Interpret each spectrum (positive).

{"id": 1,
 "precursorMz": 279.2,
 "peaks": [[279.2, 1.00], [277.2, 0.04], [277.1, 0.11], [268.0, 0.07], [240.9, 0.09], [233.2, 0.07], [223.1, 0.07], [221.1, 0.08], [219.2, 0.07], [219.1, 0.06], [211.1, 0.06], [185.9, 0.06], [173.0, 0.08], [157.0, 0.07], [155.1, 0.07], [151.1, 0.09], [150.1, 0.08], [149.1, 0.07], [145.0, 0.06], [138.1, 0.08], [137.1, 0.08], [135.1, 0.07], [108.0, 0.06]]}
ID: Ion formula probably C17H27O3+. A better scan would help confirm this. It comes off at 398 s.

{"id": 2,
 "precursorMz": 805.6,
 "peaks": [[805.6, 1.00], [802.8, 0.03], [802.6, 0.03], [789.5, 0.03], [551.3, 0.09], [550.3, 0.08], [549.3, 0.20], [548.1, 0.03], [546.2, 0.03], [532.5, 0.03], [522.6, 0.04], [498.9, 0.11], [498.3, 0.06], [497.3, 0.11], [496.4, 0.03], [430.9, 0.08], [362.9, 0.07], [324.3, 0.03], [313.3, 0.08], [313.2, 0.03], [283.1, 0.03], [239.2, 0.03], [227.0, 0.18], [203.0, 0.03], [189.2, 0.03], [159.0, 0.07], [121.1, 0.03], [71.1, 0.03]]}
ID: Ion formula probably C45H83NaO8P+. This ion alone may not settle the call. It comes off at 722 s.

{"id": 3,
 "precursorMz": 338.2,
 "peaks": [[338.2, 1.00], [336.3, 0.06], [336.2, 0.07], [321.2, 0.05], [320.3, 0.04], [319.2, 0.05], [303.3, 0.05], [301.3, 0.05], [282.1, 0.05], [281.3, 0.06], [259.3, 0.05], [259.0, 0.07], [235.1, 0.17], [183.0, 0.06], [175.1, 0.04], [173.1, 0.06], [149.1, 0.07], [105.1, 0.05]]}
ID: Ion formula probably C21H33NNaO+. This ion alone may not settle the call. It comes off at 470 s.

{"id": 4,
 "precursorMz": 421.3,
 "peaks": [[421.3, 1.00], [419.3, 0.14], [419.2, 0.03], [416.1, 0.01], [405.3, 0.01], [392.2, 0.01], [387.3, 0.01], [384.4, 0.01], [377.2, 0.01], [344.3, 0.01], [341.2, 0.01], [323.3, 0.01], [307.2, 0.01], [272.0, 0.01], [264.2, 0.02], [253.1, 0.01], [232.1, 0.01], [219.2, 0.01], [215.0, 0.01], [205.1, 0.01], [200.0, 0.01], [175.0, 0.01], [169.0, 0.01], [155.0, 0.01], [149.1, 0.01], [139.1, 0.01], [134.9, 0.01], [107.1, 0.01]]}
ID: Ion formula probably C25H38N2NaO2+. This ion alone may not settle the call. It comes off at 425 s.

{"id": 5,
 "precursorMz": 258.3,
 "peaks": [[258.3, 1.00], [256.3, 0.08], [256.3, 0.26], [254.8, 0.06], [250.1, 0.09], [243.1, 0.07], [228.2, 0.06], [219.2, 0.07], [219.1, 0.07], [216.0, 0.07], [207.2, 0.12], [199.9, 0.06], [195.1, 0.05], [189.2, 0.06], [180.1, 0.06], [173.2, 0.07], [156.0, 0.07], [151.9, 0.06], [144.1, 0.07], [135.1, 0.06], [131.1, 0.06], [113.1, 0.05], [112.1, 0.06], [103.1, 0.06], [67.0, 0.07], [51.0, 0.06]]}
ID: Ion formula probably C16H36NO+. It comes off at 542 s.

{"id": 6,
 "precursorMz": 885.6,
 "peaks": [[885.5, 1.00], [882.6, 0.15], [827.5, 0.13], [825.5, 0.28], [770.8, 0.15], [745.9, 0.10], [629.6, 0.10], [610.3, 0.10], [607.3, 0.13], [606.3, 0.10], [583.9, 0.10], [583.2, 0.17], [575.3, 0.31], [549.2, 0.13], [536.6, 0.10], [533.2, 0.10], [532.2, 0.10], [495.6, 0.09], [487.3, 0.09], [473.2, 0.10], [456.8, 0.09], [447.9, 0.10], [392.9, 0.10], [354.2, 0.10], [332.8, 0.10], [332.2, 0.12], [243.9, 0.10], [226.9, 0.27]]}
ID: Ion formula probably C55H73N4O6+. This ion alone may not settle the call. It comes off at 704 s.

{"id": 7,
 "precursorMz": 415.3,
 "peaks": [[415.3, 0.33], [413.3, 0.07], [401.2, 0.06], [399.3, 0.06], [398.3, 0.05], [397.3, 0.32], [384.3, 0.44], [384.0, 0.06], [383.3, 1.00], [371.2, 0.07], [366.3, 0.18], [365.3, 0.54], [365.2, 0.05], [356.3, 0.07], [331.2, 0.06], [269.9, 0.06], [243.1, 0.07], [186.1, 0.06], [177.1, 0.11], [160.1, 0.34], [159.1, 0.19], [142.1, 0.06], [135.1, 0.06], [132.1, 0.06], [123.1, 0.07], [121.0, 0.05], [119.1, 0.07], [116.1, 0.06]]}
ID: Likely formula C25H38N2O3 ([M+H]+, ion C25H39N2O3+). It comes off at 385 s.

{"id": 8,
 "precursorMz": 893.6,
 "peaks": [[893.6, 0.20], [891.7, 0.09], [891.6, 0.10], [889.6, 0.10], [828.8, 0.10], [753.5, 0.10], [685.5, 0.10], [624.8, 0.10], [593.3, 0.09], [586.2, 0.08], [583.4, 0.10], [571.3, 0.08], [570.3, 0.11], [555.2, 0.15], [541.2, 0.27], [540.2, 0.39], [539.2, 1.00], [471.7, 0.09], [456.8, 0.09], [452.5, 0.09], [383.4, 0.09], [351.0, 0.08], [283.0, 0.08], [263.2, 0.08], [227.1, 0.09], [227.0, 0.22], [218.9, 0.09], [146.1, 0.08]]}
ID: Ion formula probably C47H83NaO12P+. It comes off at 711 s.

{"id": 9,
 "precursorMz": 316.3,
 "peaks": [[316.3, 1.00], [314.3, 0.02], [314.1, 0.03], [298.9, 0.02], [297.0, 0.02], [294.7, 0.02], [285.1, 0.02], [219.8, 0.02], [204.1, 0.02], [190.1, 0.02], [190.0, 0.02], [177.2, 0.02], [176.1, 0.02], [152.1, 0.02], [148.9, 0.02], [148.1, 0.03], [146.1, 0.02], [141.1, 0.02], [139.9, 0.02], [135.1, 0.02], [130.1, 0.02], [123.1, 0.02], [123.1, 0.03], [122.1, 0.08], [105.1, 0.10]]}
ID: Ion formula probably C21H34NO+. It comes off at 468 s.

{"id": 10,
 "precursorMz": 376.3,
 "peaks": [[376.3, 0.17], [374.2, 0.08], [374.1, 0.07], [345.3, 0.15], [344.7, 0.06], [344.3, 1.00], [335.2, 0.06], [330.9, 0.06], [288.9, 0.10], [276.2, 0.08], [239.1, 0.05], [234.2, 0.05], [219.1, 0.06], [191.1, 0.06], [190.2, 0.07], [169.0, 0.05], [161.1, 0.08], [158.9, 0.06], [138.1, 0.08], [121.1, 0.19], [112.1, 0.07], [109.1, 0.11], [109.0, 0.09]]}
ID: Ion formula probably C23H38NO3+. It comes off at 357 s.
Ranked candidates for C23H37NO3 [M+H]+: N-[2-(4-hydroxyphenyl)ethyl]-14-methoxytetradec-9-enamide, COCCCCC=CCCCCCCCC(=O)NCCc1ccc(O)cc1, p=17% | none of these, p=83%

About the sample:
Sample origin: Cyanobacteria
MS platform: maXis
Preparation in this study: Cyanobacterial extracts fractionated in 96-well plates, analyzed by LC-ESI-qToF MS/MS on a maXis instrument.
Method: LC-ESI-qToF MS/MS, maXis
Study: Cyanobacteria
